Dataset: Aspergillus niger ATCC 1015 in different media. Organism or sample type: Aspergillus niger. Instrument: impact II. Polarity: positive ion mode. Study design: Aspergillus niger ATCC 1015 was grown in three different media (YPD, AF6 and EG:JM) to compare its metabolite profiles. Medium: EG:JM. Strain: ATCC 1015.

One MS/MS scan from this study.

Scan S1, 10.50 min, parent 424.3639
(133.0805,60),(172.1286,58),(177.1080,76),(195.1182,29),(229.1397,26),(239.1462,808) (C10H23O6+),(240.1493,116),(257.2450,88),(259.1532,25),(271.1514,47),(294.2412,31),(301.2719,30),(324.3256,48) (C21H42NO+),(335.1888,40),(365.1924,156),(366.1955,28),(387.1688,37),(407.3375,999) (C22H47O6+ loss of NH3),(408.3404,246),(409.3428,48),(422.3238,32),(424.3639,27) (C22H50NO6+ precursor)
-> [M+NH4]+ of C22H46O6; probably Laureth-5, CCCCCCCCCCCCOCCOCCOCCOCCOCCO or a near isomer.
Candidates for C22H46O6 [M+NH4]+, with the chance of each: Laureth-5, CCCCCCCCCCCCOCCOCCOCCOCCOCCO 0.83; not listed 0.17
